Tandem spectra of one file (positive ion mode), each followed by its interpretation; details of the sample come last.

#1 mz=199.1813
* 70.0655 | 5 = C4H8N+
* 72.0448 | 6 = C3H6NO+
* 74.0968 | 100 = C4H12N+
* 75.1001 | 4
* 83.0857 | 5 = C6H11+
* 86.0966 | 4 = C5H12N+
* 94.0653 | 9 = C6H8N+
* 100.0758 | 38 = C5H10NO+
* 106.0654 | 5 = C7H8N+
* 107.0494 | 38 = C7H7O+
* 115.9643 | 5
* 117.9598 | 6
* 118.0615 | 6
* 135.9705 | 2
* 140.1073 | 5 = C8H14NO+
* 158.1542 | 33 = C9H20NO+
* 159.0666 | 6
* 159.0764 | 6
* 159.1575 | 2
* 199.1813 | 41 = precursor
Annotation: Ion formula probably C11H23N2O+. Likely class: Organic carbonic acids and derivatives. RT = 6.5 min

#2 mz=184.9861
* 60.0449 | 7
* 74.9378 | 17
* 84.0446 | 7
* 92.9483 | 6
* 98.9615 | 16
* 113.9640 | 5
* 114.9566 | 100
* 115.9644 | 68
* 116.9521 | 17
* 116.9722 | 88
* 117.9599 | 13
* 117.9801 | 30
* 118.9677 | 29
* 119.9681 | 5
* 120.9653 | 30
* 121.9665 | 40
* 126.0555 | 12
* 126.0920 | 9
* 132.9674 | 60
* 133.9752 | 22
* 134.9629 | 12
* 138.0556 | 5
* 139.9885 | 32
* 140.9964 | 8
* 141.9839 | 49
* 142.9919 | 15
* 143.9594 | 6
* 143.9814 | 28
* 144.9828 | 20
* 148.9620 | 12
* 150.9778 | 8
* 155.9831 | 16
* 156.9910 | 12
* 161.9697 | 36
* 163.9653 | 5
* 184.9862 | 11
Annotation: Likely inorganic or metal-containing ion. RT = 6.6 min

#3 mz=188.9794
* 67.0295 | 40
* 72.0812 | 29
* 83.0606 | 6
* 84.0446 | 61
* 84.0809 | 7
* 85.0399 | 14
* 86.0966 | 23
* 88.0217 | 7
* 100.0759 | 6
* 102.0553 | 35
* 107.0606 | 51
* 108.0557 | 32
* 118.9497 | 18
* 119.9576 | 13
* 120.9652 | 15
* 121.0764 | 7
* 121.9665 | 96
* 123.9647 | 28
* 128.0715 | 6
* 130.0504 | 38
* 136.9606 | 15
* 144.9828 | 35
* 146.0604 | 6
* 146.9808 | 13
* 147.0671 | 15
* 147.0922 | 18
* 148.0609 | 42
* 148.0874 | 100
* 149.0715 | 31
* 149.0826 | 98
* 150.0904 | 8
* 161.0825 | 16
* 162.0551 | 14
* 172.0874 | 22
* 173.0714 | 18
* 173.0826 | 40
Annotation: Formula: undetermined. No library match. RT = 6.6 min

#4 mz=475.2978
* 56.0500 | 4
* 57.0704 | 33 = C4H9+
* 68.9810 | 2
* 69.0703 | 3
* 78.9361 | 2
* 81.0701 | 3
* 89.0598 | 3
* 94.8892 | 2
* 108.8465 | 2
* 149.0966 | 3
* 151.1606 | 2
* 163.9396 | 2
* 225.0426 | 3
* 243.9586 | 3
* 246.1890 | 2
* 251.0471 | 100 = C12H12O4P+
* 252.0504 | 10
* 298.2620 | 2
* 307.1098 | 78 = C16H20O4P+
* 308.1130 | 13
* 363.1724 | 92 = C20H28O4P+
* 364.1759 | 33
* 419.2341 | 19
* 420.2394 | 3
* 433.6569 | 3
Annotation: C28H44O4P+; most likely C28H43O4P as [M+H]+. No structure assigned. RT = 6.6 min.
Ranked candidates for C28H43O4P [M+H]+: 0.30 bis(2,4-ditert-butylphenyl) hydrogen phosphate, CC(C)(C)c1ccc(OP(=O)(O)Oc2ccc(C(C)(C)C)cc2C(C)(C)C)c(C(C)(C)C)c1 | 0.07 bis(2,6-ditert-butylphenyl) hydrogen phosphate, CC(C)(C)c1cccc(C(C)(C)C)c1OP(=O)(O)Oc1c(C(C)(C)C)cccc1C(C)(C)C | 0.04 CC(C)(C)CC(C)(C)c1ccc(OP(=O)(O)Oc2ccc(C(C)(C)CC(C)(C)C)cc2)cc1 | 0.03 bis(3,5-ditert-butylphenyl) hydrogen phosphate, CC(C)(C)c1cc(OP(=O)(O)Oc2cc(C(C)(C)C)cc(C(C)(C)C)c2)cc(C(C)(C)C)c1 | 0.56 something else

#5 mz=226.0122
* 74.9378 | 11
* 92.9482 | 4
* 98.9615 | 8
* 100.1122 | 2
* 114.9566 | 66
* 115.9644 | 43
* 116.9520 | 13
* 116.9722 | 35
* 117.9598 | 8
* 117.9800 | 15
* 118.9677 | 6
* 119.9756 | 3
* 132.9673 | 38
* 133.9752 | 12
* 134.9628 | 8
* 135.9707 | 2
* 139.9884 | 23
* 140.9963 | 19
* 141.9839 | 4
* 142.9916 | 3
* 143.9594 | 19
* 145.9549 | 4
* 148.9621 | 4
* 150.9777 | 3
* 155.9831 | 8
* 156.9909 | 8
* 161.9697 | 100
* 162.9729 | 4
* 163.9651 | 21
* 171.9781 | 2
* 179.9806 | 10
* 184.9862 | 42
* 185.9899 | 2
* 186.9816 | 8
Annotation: Likely inorganic or metal-containing ion. RT = 6.6 min

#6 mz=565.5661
* 281.2954 | 29 = C18H37N2+
* 282.2796 | 100 = C18H36NO+
* 283.2830 | 18
* 299.3061 | 21 = C18H39N2O+
* 300.3094 | 4
* 309.3267 | 25 = C20H41N2+
* 310.3109 | 90 = C20H40NO+
* 311.3142 | 22
* 327.3373 | 18 = C20H43N2O+
* 328.3410 | 3
* 565.5668 | 5 = precursor
Annotation: [M+H]+ of C36H72N2O2; probably N-[2-(hexadecanoylamino)ethyl]octadecanamide, CCCCCCCCCCCCCCCCCC(=O)NCCNC(=O)CCCCCCCCCCCCCCC or a near isomer. Likely class: Fatty Acyls. RT = 6.6 min.
Ranked candidates for C36H72N2O2 [M+H]+: 0.73 N-[2-(hexadecanoylamino)ethyl]octadecanamide, CCCCCCCCCCCCCCCCCC(=O)NCCNC(=O)CCCCCCCCCCCCCCC | 0.27 something else

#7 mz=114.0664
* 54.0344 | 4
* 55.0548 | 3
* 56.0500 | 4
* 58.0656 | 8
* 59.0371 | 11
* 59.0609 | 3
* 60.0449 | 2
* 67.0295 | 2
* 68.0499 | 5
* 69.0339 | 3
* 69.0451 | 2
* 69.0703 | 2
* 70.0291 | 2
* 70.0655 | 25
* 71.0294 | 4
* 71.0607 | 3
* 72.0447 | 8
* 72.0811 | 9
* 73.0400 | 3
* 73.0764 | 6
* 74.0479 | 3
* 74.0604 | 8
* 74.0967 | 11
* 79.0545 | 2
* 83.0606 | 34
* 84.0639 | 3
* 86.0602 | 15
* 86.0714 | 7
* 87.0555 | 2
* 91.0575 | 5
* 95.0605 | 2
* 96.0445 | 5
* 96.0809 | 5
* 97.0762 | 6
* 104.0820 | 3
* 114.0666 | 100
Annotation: The ion is C4H8N3O+. Possibly formed in the source. RT = 6.6 min

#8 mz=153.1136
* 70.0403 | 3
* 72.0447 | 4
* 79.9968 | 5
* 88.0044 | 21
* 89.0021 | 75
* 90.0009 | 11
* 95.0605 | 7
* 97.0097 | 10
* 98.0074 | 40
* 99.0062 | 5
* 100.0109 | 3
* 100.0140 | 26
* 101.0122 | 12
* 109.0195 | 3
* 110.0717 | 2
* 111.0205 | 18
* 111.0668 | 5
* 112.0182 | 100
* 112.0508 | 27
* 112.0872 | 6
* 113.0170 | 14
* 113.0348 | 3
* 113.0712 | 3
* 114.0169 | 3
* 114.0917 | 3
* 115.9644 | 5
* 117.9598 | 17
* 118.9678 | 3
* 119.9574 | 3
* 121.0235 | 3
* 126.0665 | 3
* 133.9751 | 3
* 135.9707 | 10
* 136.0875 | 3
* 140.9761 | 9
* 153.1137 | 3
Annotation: Ion formula probably C7H13N4+. Much of the strong signal is not assigned to this ion. RT = 6.6 min

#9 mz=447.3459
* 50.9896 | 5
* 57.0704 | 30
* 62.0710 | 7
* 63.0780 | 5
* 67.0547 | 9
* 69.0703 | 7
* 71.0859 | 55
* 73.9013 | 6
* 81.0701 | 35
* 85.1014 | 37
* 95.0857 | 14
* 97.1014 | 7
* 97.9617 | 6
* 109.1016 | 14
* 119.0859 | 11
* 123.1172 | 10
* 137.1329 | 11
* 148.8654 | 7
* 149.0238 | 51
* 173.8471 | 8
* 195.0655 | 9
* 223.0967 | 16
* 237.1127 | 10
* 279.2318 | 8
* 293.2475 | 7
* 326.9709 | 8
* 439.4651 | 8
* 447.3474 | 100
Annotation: Fragments with one fitting formula: 137.1329 C10H17+, 123.1172 C9H15+, 119.0859 C9H11+, 109.1016 C8H13+, 97.1014 C7H13+, 95.0857 C7H11+, 85.1014 C6H13+, 81.0701 C6H9+, 71.0859 C5H11+, 69.0703 C5H9+, 67.0547 C5H7+, 57.0704 C4H9+. Ranked ion formulas (unconfirmed): C28H47O4+, score 0.42. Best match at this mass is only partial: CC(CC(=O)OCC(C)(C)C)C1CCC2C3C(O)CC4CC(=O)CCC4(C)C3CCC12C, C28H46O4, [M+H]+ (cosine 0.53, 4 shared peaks). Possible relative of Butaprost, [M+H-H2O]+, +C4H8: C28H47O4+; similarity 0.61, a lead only. RT = 6.6 min

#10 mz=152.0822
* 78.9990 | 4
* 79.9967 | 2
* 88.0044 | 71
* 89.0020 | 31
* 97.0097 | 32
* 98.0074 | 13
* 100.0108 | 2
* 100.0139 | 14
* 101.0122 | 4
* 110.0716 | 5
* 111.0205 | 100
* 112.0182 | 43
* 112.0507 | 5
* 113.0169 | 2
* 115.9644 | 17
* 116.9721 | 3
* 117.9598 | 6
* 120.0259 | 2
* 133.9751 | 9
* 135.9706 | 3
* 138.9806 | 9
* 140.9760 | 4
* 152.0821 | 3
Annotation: Ion formula probably C7H10N3O+. This scan alone may not settle the call. Much of the strong signal is not assigned to this ion. RT = 6.7 min

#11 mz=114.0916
* 54.0344 | 4 = C3H4N+
* 55.0548 | 2 = C4H7+
* 56.0500 | 3 = C3H6N+
* 58.0656 | 6 = C3H8N+
* 59.0371 | 5
* 59.0609 | 3
* 67.0295 | 1
* 68.0499 | 4 = C4H6N+
* 69.0338 | 1 = C4H5O+
* 69.0452 | 1
* 69.0702 | 2 = C5H9+
* 70.0655 | 20 = C4H8N+
* 71.0294 | 2
* 71.0608 | 4
* 72.0447 | 6 = C3H6NO+
* 72.0811 | 8 = C4H10N+
* 73.0400 | 2
* 73.0764 | 5
* 74.0240 | 1
* 74.0478 | 2
* 74.0603 | 6 = C3H8NO+
* 74.0968 | 11
* 79.0545 | 1 = C6H7+
* 83.0606 | 31
* 84.0639 | 3
* 86.0602 | 9 = C4H8NO+
* 86.0715 | 7
* 86.0967 | 1
* 91.0575 | 2
* 95.0605 | 1
* 96.0446 | 5
* 96.0809 | 3 = C6H10N+
* 97.0762 | 3
* 98.0601 | 2 = C5H8NO+
* 104.0820 | 3
* 114.0917 | 100 = precursor
Annotation: C6H12NO+; most likely C6H11NO as [M+H]+. No structure assigned. RT = 6.7 min.
Ranked candidates for C6H11NO [M+H]+: 0.48 Caprolactam, OC1=NCCCCC1 | 0.06 3-iminohexan-2-one, CCCC(=N)C(C)=O | 0.46 something else

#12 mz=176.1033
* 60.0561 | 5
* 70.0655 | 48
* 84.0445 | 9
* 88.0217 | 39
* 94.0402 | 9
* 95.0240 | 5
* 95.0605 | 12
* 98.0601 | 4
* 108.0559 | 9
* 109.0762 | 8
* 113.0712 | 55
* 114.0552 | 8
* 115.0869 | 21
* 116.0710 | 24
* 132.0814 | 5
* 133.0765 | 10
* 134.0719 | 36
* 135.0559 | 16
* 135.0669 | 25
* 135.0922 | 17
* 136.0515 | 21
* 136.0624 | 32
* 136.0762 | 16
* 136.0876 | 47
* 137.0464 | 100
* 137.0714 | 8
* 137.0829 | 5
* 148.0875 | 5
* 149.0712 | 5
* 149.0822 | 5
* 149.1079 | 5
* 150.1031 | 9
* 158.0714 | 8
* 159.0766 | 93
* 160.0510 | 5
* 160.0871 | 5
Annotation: The ion is C6H14N3O3+. RT = 6.7 min

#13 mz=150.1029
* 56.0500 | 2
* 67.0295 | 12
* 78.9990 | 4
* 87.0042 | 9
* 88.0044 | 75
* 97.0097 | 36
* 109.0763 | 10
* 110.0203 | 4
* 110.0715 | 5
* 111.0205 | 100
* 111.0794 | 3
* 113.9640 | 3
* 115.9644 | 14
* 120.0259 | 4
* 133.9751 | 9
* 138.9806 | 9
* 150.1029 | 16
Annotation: Ion formula probably C8H12N3+. This spectrum alone may not be enough to confirm it. Much of the strong signal is not assigned to this ion. RT = 6.7 min

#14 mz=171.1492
* 55.0548 | 4 = C4H7+
* 70.0655 | 2
* 72.0447 | 55 = C3H6NO+
* 72.9375 | 2
* 73.0480 | 2
* 83.0858 | 11 = C6H11+
* 84.0446 | 11 = C4H6NO+
* 84.0810 | 4 = C5H10N+
* 85.0398 | 2
* 86.0603 | 2
* 86.0966 | 27 = C5H12N+
* 89.0711 | 80 = C3H9N2O+
* 90.0744 | 2
* 100.0759 | 2
* 109.0153 | 2
* 111.0920 | 3
* 112.0759 | 7 = C6H10NO+
* 114.0553 | 2
* 114.0919 | 3
* 129.1027 | 2
* 130.0505 | 11
* 130.0616 | 10
* 130.0866 | 4
* 132.1025 | 8
* 147.9698 | 2
* 154.0868 | 2
* 171.1495 | 100 = precursor
Annotation: C9H19N2O+; most likely C9H18N2O as [M+H]+. No structure assigned. RT = 6.7 min.
Ranked candidates for C9H18N2O [M+H]+: 0.45 3-Cyclohexyl-1,1-dimethylurea, CN(C)C(=O)NC1CCCCC1 | 0.55 something else

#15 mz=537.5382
* 117.0549 | 2
* 281.2954 | 28 = C18H37N2+
* 282.2795 | 100 = C18H36NO+
* 283.2829 | 20
* 299.3060 | 22 = C18H39N2O+
* 300.3094 | 4
* 537.5375 | 3 = precursor
Annotation: Tentatively N-[2-(hexadecanoylamino)ethyl]hexadecanamide, CCCCCCCCCCCCCCCC(=O)NCCNC(=O)CCCCCCCCCCCCCCC or a related isomer (C34H68N2O2, [M+H]+). RT = 6.7 min.
Ranked candidates for C34H68N2O2 [M+H]+: 0.68 N-[2-(hexadecanoylamino)ethyl]hexadecanamide, CCCCCCCCCCCCCCCC(=O)NCCNC(=O)CCCCCCCCCCCCCCC | 0.32 something else

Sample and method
Source: Mus musculus
MS platform: Q-Exactive
Material: feces
Project: assorted dataset
Repository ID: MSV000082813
